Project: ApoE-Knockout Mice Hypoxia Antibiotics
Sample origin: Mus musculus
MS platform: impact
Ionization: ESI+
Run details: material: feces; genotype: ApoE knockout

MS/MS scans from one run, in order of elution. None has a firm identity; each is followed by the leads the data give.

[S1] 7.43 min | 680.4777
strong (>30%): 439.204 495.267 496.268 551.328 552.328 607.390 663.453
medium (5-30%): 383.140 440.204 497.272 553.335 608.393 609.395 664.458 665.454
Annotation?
Tentative composition C42H67NO4P+. Likely class: Organic phosphoric acids and derivatives.
Peak assignments: m/z 663.453 C42H64O4P+ (NH3 lost) | m/z 607.390 C38H56O4P+ (C4H11N lost) | m/z 551.328 C34H48O4P+ | m/z 495.267 C30H40O4P+ | m/z 440.204 C25H31NO4P+ | m/z 439.204 C26H32O4P+ | m/z 383.140 C22H24O4P+

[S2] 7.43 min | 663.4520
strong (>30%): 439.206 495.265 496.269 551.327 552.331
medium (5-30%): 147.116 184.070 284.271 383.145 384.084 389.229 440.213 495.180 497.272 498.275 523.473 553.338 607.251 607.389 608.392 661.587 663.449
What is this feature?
Tentatively Tris(2,4-di-tert-butylphenyl)phosphate, CC(C)(C)c1ccc(OP(=O)(Oc2ccc(C(C)(C)C)cc2C(C)(C)C)Oc2ccc(C(C)(C)C)cc2C(C)(C)C)c(C(C)(C)C)c1 (C42H63O4P, [M+H]+). Likely class: Organic phosphoric acids and derivatives.
Ranked candidates for C42H63O4P [M+H]+: Tris(2,4-di-tert-butylphenyl)phosphate, CC(C)(C)c1ccc(OP(=O)(Oc2ccc(C(C)(C)C)cc2C(C)(C)C)Oc2ccc(C(C)(C)C)cc2C(C)(C)C)c(C(C)(C)C)c1, p=0.50 | something else, p=0.50
Peak assignments: m/z 663.449 precursor | m/z 607.389 C38H56O4P+ (C4H8 lost) | m/z 551.327 C34H48O4P+ | m/z 495.265 C30H40O4P+ | m/z 439.206 C26H32O4P+ | m/z 383.145 C22H24O4P+ | m/z 147.116 C11H15+

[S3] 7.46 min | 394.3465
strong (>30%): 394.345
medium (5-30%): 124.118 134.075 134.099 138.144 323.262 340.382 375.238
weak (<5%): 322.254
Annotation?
Tentatively DODPA, CC(C)(C)CC(C)(C)c1ccc(Nc2ccc(C(C)(C)CC(C)(C)C)cc2)cc1 (C28H43N, [M+H]+).
